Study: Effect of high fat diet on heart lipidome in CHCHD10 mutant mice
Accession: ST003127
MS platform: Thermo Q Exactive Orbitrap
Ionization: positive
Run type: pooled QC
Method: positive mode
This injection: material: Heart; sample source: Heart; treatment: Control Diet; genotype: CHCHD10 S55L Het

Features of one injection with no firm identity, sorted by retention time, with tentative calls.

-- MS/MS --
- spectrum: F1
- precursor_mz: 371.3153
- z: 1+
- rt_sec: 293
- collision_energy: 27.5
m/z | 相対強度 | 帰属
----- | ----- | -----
55.0545 | 2 | 
57.0702 | 17 | C4H9+
71.0856 | 26 | C5H11+
83.0490 | 2 | 
85.0283 | 1 | 
101.0596 | 30 | C5H9O2+
111.0439 | 37 | C6H7O2+
113.1323 | 2 | 
119.0103 | 1 | 
120.9659 | 1 | 
129.0544 | 100 | C6H9O3+
147.0650 | 94 | C6H11O4+
268.2629 | 60 | 
Result: Likely Di(2-ethylhexyl) adipate, CCCCC(CC)COC(=O)CCCCC(=O)OCC(CC)CCCC (C22H42O4, [M+H]+). Likely class: Fatty Acyls. Estimated probability 0.84.
Chance of each structure for C22H42O4 [M+H]+: Di(2-ethylhexyl) adipate, CCCCC(CC)COC(=O)CCCCC(=O)OCC(CC)CCCC (84%); Dioctyl adipate, CCCCCCCCOC(=O)CCCCC(=O)OCCCCCCCC (5%); other (11%)

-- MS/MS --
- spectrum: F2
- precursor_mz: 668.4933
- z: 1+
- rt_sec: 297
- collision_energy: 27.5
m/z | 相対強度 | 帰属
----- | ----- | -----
81.0699 | 7 | C6H9+
87.0442 | 2 | 
89.0597 | 22 | C4H9O2+
95.0855 | 4 | 
109.1012 | 4 | 
133.0858 | 17 | C6H13O3+
177.1115 | 3 | 
307.2627 | 100 | C20H35O2+
351.2834 | 2 | 
457.8252 | 2 | 
Result: C34H70NO11+; most likely C34H66O11 as [M+NH4]+. No structure assigned. Estimated probability 0.73.
Chance of each structure for C34H66O11 [M+NH4]+: CCCCCCC(O)CC=CCCCCCCCC(=O)OCCOCCOCCOCCOCCOCCOCCOCCO (in silico) (12%); other (88%)

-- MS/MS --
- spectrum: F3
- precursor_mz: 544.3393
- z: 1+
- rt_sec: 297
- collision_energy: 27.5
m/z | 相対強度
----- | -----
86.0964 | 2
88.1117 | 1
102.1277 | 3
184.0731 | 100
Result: Likely the lipid LPC 20:4 (C28H50NO7P, [M+H]+). Estimated probability 0.74.

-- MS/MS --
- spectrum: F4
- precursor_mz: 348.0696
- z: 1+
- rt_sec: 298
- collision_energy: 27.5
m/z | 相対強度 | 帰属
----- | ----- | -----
97.0285 | 3 | 
113.0597 | 4 | 
136.0616 | 100 | C5H6N5+
137.0459 | 1 | 
228.2040 | 1 | 
271.0441 | 3 | 
348.0685 | 4 | C10H15N5O7P+ (precursor)
Result: Likely adenosine 5'-monophosphate, Nc1ncnc2c1ncn2C1OC(COP(=O)(O)O)C(O)C1O or a close isomer (C10H14N5O7P, [M+H]+). Likely class: Purine nucleotides. Estimated probability 0.85.
Chance of each structure for C10H14N5O7P [M+H]+: adenosine 5'-monophosphate, Nc1ncnc2c1ncn2C1OC(COP(=O)(O)O)C(O)C1O (40%); 3'-AMP, Nc1ncnc2c1ncn2C1OC(CO)C(OP(=O)(O)O)C1O (3%); other (57%)

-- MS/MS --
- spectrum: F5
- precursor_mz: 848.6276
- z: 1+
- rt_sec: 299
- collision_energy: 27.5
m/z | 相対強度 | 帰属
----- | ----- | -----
57.0339 | 10 | C3H5O+
59.0495 | 100 | C3H7O+
75.9579 | 2 | 
117.0908 | 50 | C6H13O2+
162.0047 | 3 | 
175.1328 | 6 | C9H19O3+
184.0741 | 4 | 
208.7766 | 2 | 
233.1733 | 3 | 
328.6773 | 3 | 
590.0043 | 3 | 
805.1464 | 3 | 
Result: Likely CC(O)COC(C)COC(C)COC(C)COC(C)COC(C)COC(C)COC(C)COC(C)COC(C)COC(C)COC(C)COC(C)COC(C)CO (C42H86O15, [M+NH4]+). Likely class: Organooxygen compounds. Estimated probability 0.79.
Chance of each structure for C42H86O15 [M+NH4]+: CC(O)COC(C)COC(C)COC(C)COC(C)COC(C)COC(C)COC(C)COC(C)COC(C)COC(C)COC(C)COC(C)COC(C)CO (79%); other (21%)

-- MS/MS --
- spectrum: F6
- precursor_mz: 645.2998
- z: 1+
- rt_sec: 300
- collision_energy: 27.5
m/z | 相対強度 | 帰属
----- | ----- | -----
67.0541 | 1 | 
81.0698 | 2 | 
89.0597 | 8 | C4H9O2+
95.0858 | 2 | 
104.1072 | 2 | 
133.0860 | 5 | C6H13O3+
203.0522 | 3 | 
282.9942 | 1 | 
283.0182 | 100 | C6H13NaO9P+
304.0431 | 2 | 
324.0427 | 2 | 
363.2883 | 33 | C23H39O3+
454.7745 | 2 | 
488.1857 | 1 | 
Result: A weak lead: LPI 20:3, C29H51O12P, [M+Na]+. Another ion of the same compound would help confirm this. Estimated probability 0.67.

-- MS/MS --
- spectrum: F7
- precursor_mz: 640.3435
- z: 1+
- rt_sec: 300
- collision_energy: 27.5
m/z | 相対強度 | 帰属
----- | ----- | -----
56.0103 | 1 | 
67.0543 | 4 | 
81.0697 | 3 | 
95.0854 | 7 | C7H11+
97.1008 | 2 | 
109.1009 | 2 | 
121.1004 | 2 | 
363.2885 | 100 | C23H39O3+
457.8787 | 2 | 
477.9088 | 2 | 
Result: A weak lead: LPI 20:3, C29H51O12P, [M+NH4]+. Another ion of the same compound would help confirm this. Estimated probability 0.54.

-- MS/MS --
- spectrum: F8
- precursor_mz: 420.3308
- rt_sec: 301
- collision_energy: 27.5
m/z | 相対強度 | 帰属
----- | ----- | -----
57.0703 | 9 | C4H9+
99.1166 | 2 | 
171.1376 | 100 | C10H19O2+
341.2651 | 1 | 
Result: C22H46NO6+; most likely C22H42O6 as [M+NH4]+. No structure assigned. Estimated probability 0.85.
Chance of each structure for C22H42O6 [M+NH4]+: Triethylene glycol bis(2-ethylhexanoate), CCCCC(CC)C(=O)OCCOCCOCCOC(=O)C(CC)CCCC (30%); CCCC(CCC)C(=O)OCCOCCOCCOC(=O)C(CCC)CCC (in silico) (6%); other (64%)

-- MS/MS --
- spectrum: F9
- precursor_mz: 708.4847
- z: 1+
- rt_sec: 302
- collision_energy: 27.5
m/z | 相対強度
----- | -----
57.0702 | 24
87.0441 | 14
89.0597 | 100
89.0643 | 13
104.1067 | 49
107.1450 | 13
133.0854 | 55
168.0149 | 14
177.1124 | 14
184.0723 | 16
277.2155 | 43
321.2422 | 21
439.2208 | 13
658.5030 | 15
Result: Fragments with one fitting formula: 133.0854 C6H13O3+, 104.1067 C5H14NO+, 89.0597 C4H9O2+, 87.0441 C4H7O2+, 57.0702 C4H9+. Possible markers: 133.0854 (polyethylene glycol unit), 104.1067 (choline), 89.0597 (polyethylene glycol unit).

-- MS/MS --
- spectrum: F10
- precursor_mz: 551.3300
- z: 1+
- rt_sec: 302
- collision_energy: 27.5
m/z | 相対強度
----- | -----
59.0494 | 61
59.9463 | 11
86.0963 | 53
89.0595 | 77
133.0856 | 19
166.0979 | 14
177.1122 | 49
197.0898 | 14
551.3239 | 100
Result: Fragments with one fitting formula: 133.0856 C6H13O3+, 89.0595 C4H9O2+, 86.0963 C5H12N+, 59.0494 C3H7O+. Possible markers: 133.0856 (polyethylene glycol unit), 89.0595 (polyethylene glycol unit), 86.0963 (leucine or isoleucine immonium).

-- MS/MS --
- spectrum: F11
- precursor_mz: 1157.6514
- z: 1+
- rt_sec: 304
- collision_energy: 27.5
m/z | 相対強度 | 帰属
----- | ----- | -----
58.9431 | 9 | 
86.0966 | 13 | C5H12N+
104.1070 | 25 | C5H14NO+
146.9813 | 89 | C2H5NaO4P+
228.1053 | 13 | 
407.2513 | 48 | 
531.2467 | 100 | 
541.8148 | 14 | 
590.3212 | 26 | 
Result: Ion formula C60H100N2NaO14P2+; adduct and structure open. Likely class: Glycerophospholipids. Estimated probability 0.93.

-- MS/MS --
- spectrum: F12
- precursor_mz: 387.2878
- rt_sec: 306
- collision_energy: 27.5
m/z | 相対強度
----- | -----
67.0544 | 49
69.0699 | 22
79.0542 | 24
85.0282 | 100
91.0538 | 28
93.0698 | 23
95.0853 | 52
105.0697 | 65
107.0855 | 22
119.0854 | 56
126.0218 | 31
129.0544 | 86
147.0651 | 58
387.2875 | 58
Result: Fragments with one fitting formula: 147.0651 C6H11O4+, 129.0544 C6H9O3+, 119.0854 C9H11+, 107.0855 C8H11+, 105.0697 C8H9+, 95.0853 C7H11+, 93.0698 C7H9+, 91.0538 C7H7+, 85.0282 C4H5O2+, 79.0542 C6H7+, 69.0699 C5H9+, 67.0544 C5H7+. Possible markers: 91.0538 (benzyl or tropylium).

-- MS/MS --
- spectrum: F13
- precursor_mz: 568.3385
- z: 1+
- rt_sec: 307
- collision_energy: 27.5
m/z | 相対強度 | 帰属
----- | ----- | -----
86.0963 | 4 | C5H12N+
104.1069 | 1 | 
124.9997 | 2 | 
184.0731 | 100 | 
Result: Likely the lipid LPC 22:6 (C30H50NO7P, [M+H]+). Estimated probability 0.84.

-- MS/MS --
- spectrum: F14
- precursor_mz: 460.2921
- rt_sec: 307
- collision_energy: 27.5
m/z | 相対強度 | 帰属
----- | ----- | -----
57.0702 | 13 | C4H9+
60.0809 | 4 | 
71.0855 | 12 | C5H11+
85.0285 | 38 | C4H5O2+
85.1012 | 16 | C6H13+
89.0596 | 100 | C4H9O2+
95.0853 | 4 | C7H11+
107.0701 | 11 | C4H11O3+
119.0847 | 9 | C9H11+
133.0858 | 50 | C6H13O3+
145.0495 | 5 | C6H9O4+
177.1117 | 17 | C8H17O4+
195.1225 | 58 | C8H19O5+
363.3094 | 64 | C20H43O5+ loss of H3NO3S
Result: Likely CCCCCCCCCCCCOCCOCCOCCOCCOS(=O)(=O)O or a close isomer (C20H42O8S, [M+NH4]+). Likely class: Organic sulfuric acids and derivatives. Estimated probability 0.73.
Chance of each structure for C20H42O8S [M+NH4]+: CCCCCCCCCCCCOCCOCCOCCOCCOS(=O)(=O)O (73%); other (27%)

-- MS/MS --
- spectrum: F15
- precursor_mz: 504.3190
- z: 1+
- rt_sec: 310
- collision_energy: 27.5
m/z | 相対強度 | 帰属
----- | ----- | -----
57.0702 | 12 | C4H9+
71.0854 | 11 | C5H11+
85.1010 | 15 | C6H13+
89.0596 | 100 | C4H9O2+
102.1274 | 5 | 
133.0858 | 75 | C6H13O3+
169.1946 | 4 | C12H25+
177.1114 | 21 | C8H17O4+
239.1485 | 37 | C10H23O6+
257.2470 | 12 | C16H33O2+
301.2734 | 3 | 
406.0690 | 3 | 
407.3353 | 45 | C22H47O6+ loss of H3NO3S
435.1498 | 3 | 
Result: Likely C12-alkyl-5-ethoxy-sulfate, CCCCCCCCCCCCOCCOCCOCCOCCOCCOS(=O)(=O)O or a close isomer (C22H46O9S, [M+NH4]+). Likely class: Organic sulfuric acids and derivatives. Estimated probability 0.72.
Chance of each structure for C22H46O9S [M+NH4]+: C12-alkyl-5-ethoxy-sulfate, CCCCCCCCCCCCOCCOCCOCCOCCOCCOS(=O)(=O)O (72%); other (28%)

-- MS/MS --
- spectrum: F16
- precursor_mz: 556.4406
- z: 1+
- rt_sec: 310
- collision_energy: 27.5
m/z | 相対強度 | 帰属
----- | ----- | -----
57.0701 | 21 | C4H9+
59.0494 | 6 | C3H7O+
71.0854 | 16 | C5H11+
85.1010 | 19 | C6H13+
87.0439 | 19 | C4H7O2+
89.0596 | 100 | C4H9O2+
99.1165 | 4 | C7H15+
107.0703 | 4 | 
113.1321 | 5 | C8H17+
117.0906 | 4 | C6H13O2+
133.0856 | 59 | C6H13O3+
177.1118 | 22 | C8H17O4+
184.0733 | 5 | 
371.2276 | 4 | 
Result: [M+NH4]+ of C28H58O9; a weak lead is Octaethylene glycol monododecyl ether, CCCCCCCCCCCCOCCOCCOCCOCCOCCOCCOCCOCCO or something close to it. Likely class: Organooxygen compounds. Estimated probability 0.53.
Chance of each structure for C28H58O9 [M+NH4]+: Octaethylene glycol monododecyl ether, CCCCCCCCCCCCOCCOCCOCCOCCOCCOCCOCCOCCO (43%); other (57%)

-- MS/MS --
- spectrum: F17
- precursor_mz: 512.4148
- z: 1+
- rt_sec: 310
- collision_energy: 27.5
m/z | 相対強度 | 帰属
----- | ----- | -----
57.0702 | 16 | C4H9+
71.0855 | 21 | C5H11+
73.0648 | 5 | C4H9O+
85.1010 | 20 | C6H13+
89.0596 | 100 | C4H9O2+
99.1166 | 5 | C7H15+
104.1067 | 5 | 
107.0706 | 3 | 
117.0908 | 3 | 
133.0857 | 65 | C6H13O3+
177.1117 | 15 | C8H17O4+
184.0729 | 11 | 
257.2477 | 4 | 
327.1994 | 4 | 
Result: [M+NH4]+ of C26H54O8; a weak lead is Dodecylheptaglycol, CCCCCCCCCCCCOCCOCCOCCOCCOCCOCCOCCO or something close to it. Likely class: Organooxygen compounds. Estimated probability 0.52.
Chance of each structure for C26H54O8 [M+NH4]+: Dodecylheptaglycol, CCCCCCCCCCCCOCCOCCOCCOCCOCCOCCOCCO (52%); other (48%)

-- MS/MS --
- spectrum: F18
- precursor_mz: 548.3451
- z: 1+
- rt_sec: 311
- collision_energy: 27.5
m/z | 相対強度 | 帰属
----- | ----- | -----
57.0703 | 18 | C4H9+
71.0855 | 20 | C5H11+
85.1011 | 19 | C6H13+
89.0597 | 100 | C4H9O2+
120.9660 | 52 | 
133.0859 | 63 | C6H13O3+
164.0081 | 51 | 
177.1117 | 19 | C8H17O4+
283.1744 | 18 | C12H27O7+
363.2874 | 29 | 
385.2736 | 41 | 
407.2545 | 52 | 
451.3622 | 31 | C24H51O7+ loss of H3NO3S
505.2318 | 48 | 
Result: Ion formula probably C24H54NO10S+. This spectrum alone may not be enough to confirm it. Estimated probability 0.80. The spectrum may be mixed.
Chance of each structure for C24H50O10S [M+NH4]+: CCCCCCCCCCCCOCCOCCOCCOCCOCCOCCOS(=O)(=O)O (48%); other (52%)

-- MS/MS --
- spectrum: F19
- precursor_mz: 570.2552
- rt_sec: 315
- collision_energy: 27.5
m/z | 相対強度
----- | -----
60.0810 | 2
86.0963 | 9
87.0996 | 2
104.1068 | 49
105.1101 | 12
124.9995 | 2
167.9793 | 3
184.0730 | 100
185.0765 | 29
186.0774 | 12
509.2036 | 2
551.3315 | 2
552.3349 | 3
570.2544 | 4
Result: Fragments with one fitting formula: 104.1068 C5H14NO+, 86.0963 C5H12N+. Possible markers: 104.1068 (choline). The spectrum may be mixed.

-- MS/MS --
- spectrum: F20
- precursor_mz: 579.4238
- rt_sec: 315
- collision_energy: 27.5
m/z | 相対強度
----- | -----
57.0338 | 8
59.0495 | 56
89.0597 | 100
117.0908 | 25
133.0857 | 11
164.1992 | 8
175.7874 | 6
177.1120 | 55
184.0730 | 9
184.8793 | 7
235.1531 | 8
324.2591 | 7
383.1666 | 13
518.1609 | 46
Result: Tentative formulas, best first: C34H59O7+, score 0.81. If right, neutral C34H58O7, [M+H]+. If C34H59O7+: assigned ions: 235.1531 C11H23O5+, 117.0908 C6H13O2+, 59.0495 C3H7O+, 57.0338 C3H5O+.

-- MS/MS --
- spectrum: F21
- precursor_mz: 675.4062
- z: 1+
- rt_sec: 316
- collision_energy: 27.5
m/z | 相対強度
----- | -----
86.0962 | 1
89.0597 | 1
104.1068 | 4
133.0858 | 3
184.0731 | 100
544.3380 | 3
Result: Unassigned.

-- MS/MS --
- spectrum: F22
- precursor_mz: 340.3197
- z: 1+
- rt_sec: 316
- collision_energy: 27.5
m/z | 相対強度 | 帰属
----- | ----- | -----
60.0812 | 1 | 
73.0283 | 1 | 
95.0853 | 1 | 
109.1009 | 1 | 
121.1009 | 2 | 
281.2469 | 100 | C18H33O2+ loss of C3H9N
340.3205 | 35 | C21H42NO2+ (precursor)
Result: Likely the lipid FA 16:1 ester of choline (C21H42NO2, [M]+). Estimated probability 0.74.

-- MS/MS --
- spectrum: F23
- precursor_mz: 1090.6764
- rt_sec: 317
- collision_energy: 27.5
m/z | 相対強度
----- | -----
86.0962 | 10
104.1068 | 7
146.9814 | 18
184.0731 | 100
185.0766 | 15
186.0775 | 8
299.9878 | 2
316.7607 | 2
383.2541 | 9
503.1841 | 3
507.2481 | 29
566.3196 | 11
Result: Fragments with one fitting formula: 104.1068 C5H14NO+, 86.0962 C5H12N+.

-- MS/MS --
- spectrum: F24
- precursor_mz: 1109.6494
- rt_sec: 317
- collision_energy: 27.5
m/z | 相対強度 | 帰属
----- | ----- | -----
86.0964 | 32 | C5H12N+
113.8790 | 5 | 
128.1348 | 6 | 
146.9814 | 56 | C2H5NaO4P+
154.8103 | 6 | 
184.0736 | 9 | 
352.0903 | 5 | 
361.2740 | 8 | 
383.2543 | 28 | 
507.2484 | 100 | 
508.2460 | 5 | 
566.3215 | 32 | 
597.5920 | 5 | 
749.3585 | 7 | 
Result: Ion formula probably C56H100N2NaO14P2+. Another ion of the same compound would help confirm this. Estimated probability 0.83.

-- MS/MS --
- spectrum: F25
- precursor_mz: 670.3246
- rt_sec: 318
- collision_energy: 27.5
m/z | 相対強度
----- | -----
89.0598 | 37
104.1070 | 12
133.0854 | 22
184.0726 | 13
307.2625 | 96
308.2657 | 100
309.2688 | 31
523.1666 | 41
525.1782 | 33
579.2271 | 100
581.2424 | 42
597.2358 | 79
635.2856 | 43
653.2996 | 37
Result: Precursor loses NH3 to 653.2996. Fragments with one fitting formula: 133.0854 C6H13O3+, 104.1070 C5H14NO+, 89.0598 C4H9O2+. Possible markers: 133.0854 (polyethylene glycol unit), 89.0598 (polyethylene glycol unit).

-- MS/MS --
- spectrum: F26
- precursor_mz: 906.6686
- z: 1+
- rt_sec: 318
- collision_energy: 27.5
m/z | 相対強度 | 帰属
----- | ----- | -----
57.0336 | 4 | C3H5O+
59.0494 | 100 | C3H7O+
104.1069 | 17 | 
117.0909 | 46 | C6H13O2+
146.9819 | 7 | 
167.0567 | 4 | 
175.1322 | 6 | C9H19O3+
184.0732 | 7 | 
239.0948 | 13 | 
355.0675 | 5 | 
359.0275 | 8 | 
507.2488 | 16 | 
566.3159 | 5 | 
784.3923 | 4 | 
Result: Likely CC(O)COC(C)COC(C)COC(C)COC(C)COC(C)COC(C)COC(C)COC(C)COC(C)COC(C)COC(C)COC(C)COC(C)COC(C)CO (C45H92O16, [M+NH4]+). Likely class: Organooxygen compounds. Estimated probability 0.74.
Chance of each structure for C45H92O16 [M+NH4]+: CC(O)COC(C)COC(C)COC(C)COC(C)COC(C)COC(C)COC(C)COC(C)COC(C)COC(C)COC(C)COC(C)COC(C)COC(C)CO (74%); other (26%)

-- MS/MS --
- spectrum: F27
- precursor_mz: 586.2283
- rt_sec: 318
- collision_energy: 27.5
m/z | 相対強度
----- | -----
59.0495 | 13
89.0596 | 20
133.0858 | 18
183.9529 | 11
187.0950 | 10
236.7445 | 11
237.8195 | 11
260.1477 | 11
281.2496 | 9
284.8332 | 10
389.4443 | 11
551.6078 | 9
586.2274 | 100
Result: Ion formula probably C27H43KNNaO7P+. Another ion of the same compound would help confirm this.

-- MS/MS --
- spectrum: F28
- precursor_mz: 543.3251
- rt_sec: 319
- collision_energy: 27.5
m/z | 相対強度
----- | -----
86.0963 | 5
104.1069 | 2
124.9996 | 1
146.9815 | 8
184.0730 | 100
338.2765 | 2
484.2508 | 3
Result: Ion formula C26H50NNaO7P+; adduct and structure open. Likely class: Glycerophospholipids. The selected precursor is its M+1 isotope peak. Estimated probability 0.93.

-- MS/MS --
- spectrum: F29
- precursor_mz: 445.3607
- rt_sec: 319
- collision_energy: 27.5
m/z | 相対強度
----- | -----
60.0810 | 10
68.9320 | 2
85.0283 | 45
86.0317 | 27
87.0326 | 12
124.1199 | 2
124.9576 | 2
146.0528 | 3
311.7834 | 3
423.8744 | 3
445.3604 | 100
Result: Fragments with one fitting formula: 85.0283 C4H5O2+, 60.0810 C3H10N+. Possible markers: 85.0283 (the acylcarnitine marker).
